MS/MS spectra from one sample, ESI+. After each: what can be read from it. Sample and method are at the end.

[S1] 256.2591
221.0905,5
140.0665,14
103.0924,5
102.0910,100 = C5H12NO+
89.0769,6
88.0755,87 = C4H10NO+
72.0884,7
71.0874,13
70.0642,39 = C4H8N+
57.0696,31 = C4H9+
-> Likely formula C16H33NO ([M+H]+, ion C16H34NO+). (p = 0.72). RT = 1.9 min

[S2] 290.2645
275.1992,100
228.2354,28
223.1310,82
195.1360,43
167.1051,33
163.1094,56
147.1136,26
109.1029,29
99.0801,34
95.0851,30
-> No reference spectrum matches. Formula: undetermined. RT = 2.0 min

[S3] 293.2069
125.0953,100 = C8H13O+
121.0993,59 = C9H13+
107.0839,62 = C8H11+
99.0799,55 = C6H11O+
95.0828,72
95.0493,92 = C6H7O+
81.0690,95 = C6H9+
71.0848,61 = C5H11+
67.0519,100
55.0542,93 = C4H7+
-> Tentative composition C18H29O3+. This scan alone may not settle the call. (p = 0.84). RT = 2.0 min

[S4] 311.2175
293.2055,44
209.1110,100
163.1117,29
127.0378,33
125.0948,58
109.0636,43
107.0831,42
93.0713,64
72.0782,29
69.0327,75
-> Tentative composition C18H31O4+. This scan alone may not settle the call. Some main peaks are unassigned, so the spectrum may be mixed. RT = 2.0 min

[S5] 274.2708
274.2732,100 = C16H36NO2+ (precursor)
256.2644,4 = C16H34NO+ loss of H2O
106.0884,7
105.0705,4
91.0551,4
88.0750,14 = C4H10NO+
85.1008,5 = C6H13+
70.0646,11 = C4H8N+
58.0708,4
57.0693,14 = C4H9+
-> Tentatively Lauryldiethanolamine, CCCCCCCCCCCCN(CCO)CCO or a related isomer (C16H35NO2, [M+H]+). (p = 0.56). RT = 2.0 min.
Chance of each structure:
  Lauryldiethanolamine, CCCCCCCCCCCCN(CCO)CCO as [M+H]+ 0.56
  Palmitic acid, CCCCCCCCCCCCCCCC(=O)O as [M+NH4]+ 0.04
  none of these 0.40

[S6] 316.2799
102.0921,9 = C5H12NO+
88.0761,20 = C4H10NO+
87.0448,100 = C4H7O2+
70.0649,24 = C4H8N+
57.0701,24 = C4H9+
-> Tentative composition C18H38NO3+. This scan alone may not settle the call. (p = 0.76). RT = 2.1 min

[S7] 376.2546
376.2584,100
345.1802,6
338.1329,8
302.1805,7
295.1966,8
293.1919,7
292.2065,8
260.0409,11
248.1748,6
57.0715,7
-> Tentative composition C21H34N3O3+. This scan alone may not settle the call. RT = 2.1 min

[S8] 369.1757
369.1792,100 = C21H25N2O4+ (precursor)
336.2155,5
325.2061,6
191.0999,8
180.0894,8
179.0847,23 = C14H11+
173.0902,8 = C7H13N2O3+
130.0842,5
89.0598,5
84.0800,9 = C5H10N+
-> Ion formula C21H25N2O4+; adduct and structure open. Likely class: Fluorenes. This scan alone may not settle the call. (p = 0.98). RT = 2.2 min.
Chance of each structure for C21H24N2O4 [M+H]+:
  NC(CCCCNC(=O)OCC1c2ccccc2-c2ccccc21)C(=O)O 0.30
  Fmoc-Lys-OH, NCCCCC(NC(=O)OCC1c2ccccc2-c2ccccc21)C(=O)O 0.25
  none of these 0.45

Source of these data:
Source: Antarctic bacteria
Mass spectrometer: Agilent QTOF
Medium: YEME
Treatment: sodium nitroprusside (SNP)
Dataset: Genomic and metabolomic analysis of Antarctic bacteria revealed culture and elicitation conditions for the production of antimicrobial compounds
Keywords: Metabolome, Antarctic, Bacteria
